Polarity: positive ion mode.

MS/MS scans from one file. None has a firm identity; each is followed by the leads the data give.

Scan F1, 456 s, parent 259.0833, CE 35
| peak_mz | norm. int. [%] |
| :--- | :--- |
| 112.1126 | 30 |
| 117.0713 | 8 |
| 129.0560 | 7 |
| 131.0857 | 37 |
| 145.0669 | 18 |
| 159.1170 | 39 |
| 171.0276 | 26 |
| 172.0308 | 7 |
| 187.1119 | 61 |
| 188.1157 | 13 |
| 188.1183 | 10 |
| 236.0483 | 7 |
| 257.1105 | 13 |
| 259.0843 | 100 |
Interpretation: No confident match or formula.

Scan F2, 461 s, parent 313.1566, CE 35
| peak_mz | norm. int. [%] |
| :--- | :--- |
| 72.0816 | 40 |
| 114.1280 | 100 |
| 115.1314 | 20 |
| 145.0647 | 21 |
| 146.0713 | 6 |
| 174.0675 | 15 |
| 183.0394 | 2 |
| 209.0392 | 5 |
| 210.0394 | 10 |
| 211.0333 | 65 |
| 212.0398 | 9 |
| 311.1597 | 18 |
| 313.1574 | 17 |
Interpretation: Fragments with one fitting formula: 114.1280 C7H16N+.

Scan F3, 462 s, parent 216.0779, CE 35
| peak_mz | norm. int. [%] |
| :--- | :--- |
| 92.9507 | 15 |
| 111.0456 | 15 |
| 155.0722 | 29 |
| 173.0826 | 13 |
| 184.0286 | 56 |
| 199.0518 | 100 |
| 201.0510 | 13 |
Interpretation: Losses from the precursor: NH3 to 199.0518. Tentative formulas, best first: C9H15NO3P+ (46% of fragment height). The first would be C9H14NO3P as [M+H]+.

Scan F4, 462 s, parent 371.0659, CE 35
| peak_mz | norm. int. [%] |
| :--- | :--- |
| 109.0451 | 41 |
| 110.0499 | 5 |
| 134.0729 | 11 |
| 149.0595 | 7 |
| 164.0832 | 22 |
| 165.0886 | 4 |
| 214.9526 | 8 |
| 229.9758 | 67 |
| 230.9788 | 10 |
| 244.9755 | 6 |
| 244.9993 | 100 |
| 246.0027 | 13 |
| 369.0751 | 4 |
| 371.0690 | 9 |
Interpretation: Tentative formulas, best first: C16H14F3N2O3S+ (85% of fragment height).

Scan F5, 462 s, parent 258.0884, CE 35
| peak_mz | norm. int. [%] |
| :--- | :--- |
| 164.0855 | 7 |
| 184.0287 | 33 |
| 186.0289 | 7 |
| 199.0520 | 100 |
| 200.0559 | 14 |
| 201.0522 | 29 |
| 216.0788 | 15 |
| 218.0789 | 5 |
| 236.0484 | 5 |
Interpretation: Likely metal adduct ion. (p = 0.57)

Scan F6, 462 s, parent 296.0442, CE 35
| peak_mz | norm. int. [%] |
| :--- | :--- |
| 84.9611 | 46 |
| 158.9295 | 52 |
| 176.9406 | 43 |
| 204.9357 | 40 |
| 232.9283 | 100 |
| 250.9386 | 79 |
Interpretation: Likely inorganic or metal-containing ion. (p = 0.65)

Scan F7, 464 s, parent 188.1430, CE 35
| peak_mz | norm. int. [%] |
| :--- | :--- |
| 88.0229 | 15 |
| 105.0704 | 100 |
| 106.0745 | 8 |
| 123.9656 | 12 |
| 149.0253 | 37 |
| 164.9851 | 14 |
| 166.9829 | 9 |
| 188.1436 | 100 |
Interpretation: Best ion formula, uncertain: C13H18N+. (p = 0.68).
Peaks:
- 105.0704: C8H9+ loss of C5H9N
- 188.1436: precursor

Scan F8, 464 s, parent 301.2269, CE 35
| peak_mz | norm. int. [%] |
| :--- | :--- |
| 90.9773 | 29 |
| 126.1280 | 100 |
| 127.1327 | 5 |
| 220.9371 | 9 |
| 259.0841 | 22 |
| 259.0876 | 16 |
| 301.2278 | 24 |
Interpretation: Fragments with one fitting formula: 126.1280 C8H16N+. Tentative formulas, best first: C19H29N2O+ (34% of fragment height).

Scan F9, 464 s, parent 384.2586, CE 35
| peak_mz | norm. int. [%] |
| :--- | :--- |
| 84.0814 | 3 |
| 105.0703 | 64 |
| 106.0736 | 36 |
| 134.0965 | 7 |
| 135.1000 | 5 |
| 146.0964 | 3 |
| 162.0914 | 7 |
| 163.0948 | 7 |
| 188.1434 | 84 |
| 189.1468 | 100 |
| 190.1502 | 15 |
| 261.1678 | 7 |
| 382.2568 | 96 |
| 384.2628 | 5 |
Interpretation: Fragments with one fitting formula: 134.0965 C9H12N+, 105.0703 C8H9+.

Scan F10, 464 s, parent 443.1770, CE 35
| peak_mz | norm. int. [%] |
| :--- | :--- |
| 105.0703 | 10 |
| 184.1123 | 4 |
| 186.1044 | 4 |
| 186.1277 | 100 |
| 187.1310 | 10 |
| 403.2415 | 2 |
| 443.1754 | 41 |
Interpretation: Fragments with one fitting formula: 105.0703 C8H9+. Tentative formulas, best first: C18H27N4O9+ (93% of fragment height).

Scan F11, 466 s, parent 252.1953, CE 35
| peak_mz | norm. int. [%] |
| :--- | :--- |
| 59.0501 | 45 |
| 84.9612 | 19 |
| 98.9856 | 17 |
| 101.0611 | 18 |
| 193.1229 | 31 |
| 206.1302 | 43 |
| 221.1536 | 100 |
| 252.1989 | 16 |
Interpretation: Best ion formula, uncertain: C15H26NO2+. (p = 0.60).
Peaks:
- 59.0501: C3H7O+
- 193.1229: C12H17O2+ loss of C3H9N
- 206.1302: C13H18O2+•
- 221.1536: C14H21O2+ loss of CH5N

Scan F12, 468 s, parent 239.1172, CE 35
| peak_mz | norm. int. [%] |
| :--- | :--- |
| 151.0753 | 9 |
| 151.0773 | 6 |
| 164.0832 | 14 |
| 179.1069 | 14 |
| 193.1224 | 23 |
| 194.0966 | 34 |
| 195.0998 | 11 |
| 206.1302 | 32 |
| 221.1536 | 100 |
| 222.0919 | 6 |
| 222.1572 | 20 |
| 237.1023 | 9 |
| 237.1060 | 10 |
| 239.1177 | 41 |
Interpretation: Losses from the precursor: CH3NO to 194.0966.

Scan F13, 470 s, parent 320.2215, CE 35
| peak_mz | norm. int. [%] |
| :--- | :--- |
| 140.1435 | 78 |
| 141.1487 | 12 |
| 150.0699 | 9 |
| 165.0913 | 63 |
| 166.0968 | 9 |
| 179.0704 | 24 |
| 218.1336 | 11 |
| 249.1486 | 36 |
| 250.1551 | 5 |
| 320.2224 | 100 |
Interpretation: Best ion formula, uncertain: C19H30NO3+. (p = 0.74).
Peaks:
- 140.1435: C9H18N+
- 165.0913: C10H13O2+
- 179.0704: C10H11O3+
- 249.1486: C15H21O3+ loss of C4H9N
- 320.2224: precursor

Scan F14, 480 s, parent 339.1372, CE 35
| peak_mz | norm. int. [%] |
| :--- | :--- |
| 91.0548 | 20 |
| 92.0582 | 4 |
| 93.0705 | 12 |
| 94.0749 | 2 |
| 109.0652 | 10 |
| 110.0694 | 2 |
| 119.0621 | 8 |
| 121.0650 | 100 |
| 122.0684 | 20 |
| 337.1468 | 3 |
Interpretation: Fragments with one fitting formula: 121.0650 C8H9O+, 109.0652 C7H9O+.

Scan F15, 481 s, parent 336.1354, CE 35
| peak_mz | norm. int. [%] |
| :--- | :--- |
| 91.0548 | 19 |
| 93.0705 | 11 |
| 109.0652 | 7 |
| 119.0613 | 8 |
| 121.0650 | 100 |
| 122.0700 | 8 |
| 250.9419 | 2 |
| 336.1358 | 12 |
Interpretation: Best ion formula, uncertain: C18H23ClNO3+. (p = 0.66).
Peaks:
- 91.0548: C7H7+
- 93.0705: C7H9+
- 109.0652: C7H9O+
- 119.0613: C6H12Cl+
- 121.0650: C8H9O+
- 336.1358: precursor

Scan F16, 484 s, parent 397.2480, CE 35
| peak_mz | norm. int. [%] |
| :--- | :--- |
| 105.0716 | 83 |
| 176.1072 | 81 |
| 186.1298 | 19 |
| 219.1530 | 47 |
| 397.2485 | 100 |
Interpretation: Best ion formula, uncertain: C24H33N2O3+.

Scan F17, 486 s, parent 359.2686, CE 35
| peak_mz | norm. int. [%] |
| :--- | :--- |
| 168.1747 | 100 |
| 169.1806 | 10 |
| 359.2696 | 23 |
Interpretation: Best ion formula, uncertain: C22H35N2O2+. (p = 0.66).
Peaks:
- 168.1747: C11H22N+
- 359.2696: precursor

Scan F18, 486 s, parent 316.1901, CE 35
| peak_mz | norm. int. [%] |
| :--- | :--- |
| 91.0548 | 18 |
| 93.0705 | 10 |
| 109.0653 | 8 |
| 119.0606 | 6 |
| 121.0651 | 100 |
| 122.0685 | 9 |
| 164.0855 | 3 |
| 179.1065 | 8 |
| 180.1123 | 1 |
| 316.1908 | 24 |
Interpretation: Best ion formula, uncertain: C19H26NO3+. Class: Benzene and substituted derivatives. (p = 0.80).
Peaks:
- 91.0548: C7H7+
- 93.0705: C7H9+
- 109.0653: C7H9O+
- 121.0651: C8H9O+
- 179.1065: C11H15O2+
- 316.1908: precursor

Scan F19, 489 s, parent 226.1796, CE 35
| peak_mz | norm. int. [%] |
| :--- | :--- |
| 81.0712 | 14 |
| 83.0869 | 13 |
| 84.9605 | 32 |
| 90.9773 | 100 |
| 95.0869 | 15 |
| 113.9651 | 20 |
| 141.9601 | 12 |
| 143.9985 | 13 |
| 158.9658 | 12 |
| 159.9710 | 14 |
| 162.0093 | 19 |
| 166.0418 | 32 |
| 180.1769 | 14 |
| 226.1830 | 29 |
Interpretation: Best ion formula, uncertain: C13H24NO2+. This ion alone may not settle the call. Some main peaks are unassigned, so the spectrum may be mixed.

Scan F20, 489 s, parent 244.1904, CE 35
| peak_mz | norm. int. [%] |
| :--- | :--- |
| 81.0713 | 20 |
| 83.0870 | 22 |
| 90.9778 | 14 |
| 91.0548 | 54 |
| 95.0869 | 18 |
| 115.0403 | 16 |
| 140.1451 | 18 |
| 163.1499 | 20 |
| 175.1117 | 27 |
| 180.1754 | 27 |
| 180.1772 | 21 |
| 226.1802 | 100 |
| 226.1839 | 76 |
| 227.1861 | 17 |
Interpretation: Ion C13H26NO3+, likely [M+H]+ of C13H25NO3; structure open.

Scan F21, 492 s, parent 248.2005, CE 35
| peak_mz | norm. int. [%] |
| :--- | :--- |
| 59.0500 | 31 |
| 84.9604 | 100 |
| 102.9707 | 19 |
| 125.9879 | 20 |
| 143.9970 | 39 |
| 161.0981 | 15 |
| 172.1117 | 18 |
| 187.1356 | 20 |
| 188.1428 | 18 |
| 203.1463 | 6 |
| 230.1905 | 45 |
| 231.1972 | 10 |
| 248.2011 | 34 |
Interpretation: Ion C16H26NO+, likely [M+H]+ of C16H25NO; structure open. Some main peaks are unassigned, so the spectrum may be mixed.

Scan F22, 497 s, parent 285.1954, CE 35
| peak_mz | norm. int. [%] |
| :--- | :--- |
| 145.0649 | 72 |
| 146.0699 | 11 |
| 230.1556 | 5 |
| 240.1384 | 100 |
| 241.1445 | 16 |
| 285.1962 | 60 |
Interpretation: Losses from the precursor: C2H7N to 240.1384. Tentative formulas, best first: C18H25N2O+ (66% of fragment height).

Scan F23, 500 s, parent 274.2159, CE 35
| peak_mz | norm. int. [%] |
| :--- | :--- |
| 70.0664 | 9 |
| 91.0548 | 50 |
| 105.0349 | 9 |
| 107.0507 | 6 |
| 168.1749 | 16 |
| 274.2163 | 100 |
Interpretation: Tentatively PV9, CCCCCCC(C(=O)c1ccccc1)N1CCCC1 (C18H27NO, [M+H]+). (p = 0.55).
Chance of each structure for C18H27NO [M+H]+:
- PV9, CCCCCCC(C(=O)c1ccccc1)N1CCCC1 (55%)
- not listed (45%)
Peaks:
- 91.0548: C7H7+
- 168.1749: C11H22N+
- 274.2163: precursor

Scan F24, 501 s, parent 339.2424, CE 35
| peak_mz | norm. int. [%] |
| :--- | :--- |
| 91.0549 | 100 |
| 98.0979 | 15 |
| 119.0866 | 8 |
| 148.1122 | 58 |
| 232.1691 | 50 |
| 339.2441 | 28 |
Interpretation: Ion C22H31N2O+, likely [M+H]+ of C22H30N2O; structure open. (p = 0.80).
Peaks:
- 91.0549: C7H7+
- 148.1122: C10H14N+
- 232.1691: C15H22NO+
- 339.2441: precursor

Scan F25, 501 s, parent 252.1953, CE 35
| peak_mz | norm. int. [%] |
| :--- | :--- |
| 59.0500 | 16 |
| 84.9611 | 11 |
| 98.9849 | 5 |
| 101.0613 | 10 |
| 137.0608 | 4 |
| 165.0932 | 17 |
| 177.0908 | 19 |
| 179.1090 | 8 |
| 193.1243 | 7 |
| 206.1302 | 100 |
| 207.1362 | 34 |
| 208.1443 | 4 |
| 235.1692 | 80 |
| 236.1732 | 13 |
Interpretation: Best ion formula, uncertain: C15H26NO2+. (p = 0.64).
Peaks:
- 59.0500: C3H7O+
- 206.1302: C13H18O2+•
- 235.1692: C15H23O2+ loss of NH3

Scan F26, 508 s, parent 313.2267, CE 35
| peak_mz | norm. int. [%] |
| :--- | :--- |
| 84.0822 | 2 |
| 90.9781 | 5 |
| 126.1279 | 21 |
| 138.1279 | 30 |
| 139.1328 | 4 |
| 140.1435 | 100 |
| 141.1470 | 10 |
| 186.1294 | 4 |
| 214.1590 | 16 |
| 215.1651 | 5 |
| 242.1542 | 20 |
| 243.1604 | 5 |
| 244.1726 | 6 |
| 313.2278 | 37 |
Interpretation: Tentative formulas, best first: C20H29N2O+ (62% of fragment height). The first would be C20H28N2O as [M+H]+. Assuming C20H29N2O+: assigned ions: 242.1542 C16H20NO+, 214.1590 C15H20N+, 140.1435 C9H18N+, 138.1279 C9H16N+, 126.1279 C8H16N+.

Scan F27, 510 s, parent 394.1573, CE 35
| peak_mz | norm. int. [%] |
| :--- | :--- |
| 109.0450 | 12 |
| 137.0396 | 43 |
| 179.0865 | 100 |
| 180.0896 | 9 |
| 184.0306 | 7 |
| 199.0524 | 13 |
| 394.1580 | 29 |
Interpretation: Tentative formulas, best first: C19H22F2N3O4+ (100% of fragment height).

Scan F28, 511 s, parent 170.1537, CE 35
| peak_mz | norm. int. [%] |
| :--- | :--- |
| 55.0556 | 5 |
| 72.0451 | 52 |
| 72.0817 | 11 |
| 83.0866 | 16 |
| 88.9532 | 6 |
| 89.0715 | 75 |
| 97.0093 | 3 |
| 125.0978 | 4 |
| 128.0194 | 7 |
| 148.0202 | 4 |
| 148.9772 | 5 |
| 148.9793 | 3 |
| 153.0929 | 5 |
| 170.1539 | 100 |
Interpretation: Ion C10H20NO+, likely [M+H]+ of C10H19NO; structure open.

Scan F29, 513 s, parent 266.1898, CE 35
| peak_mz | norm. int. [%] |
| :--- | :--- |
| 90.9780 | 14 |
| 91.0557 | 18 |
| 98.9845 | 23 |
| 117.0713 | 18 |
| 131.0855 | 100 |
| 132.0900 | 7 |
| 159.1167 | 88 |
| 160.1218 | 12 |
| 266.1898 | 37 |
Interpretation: Best ion formula, uncertain: C19H24N+. (p = 0.62).
Peaks:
- 131.0855: C10H11+
- 159.1167: C12H15+
- 266.1898: precursor
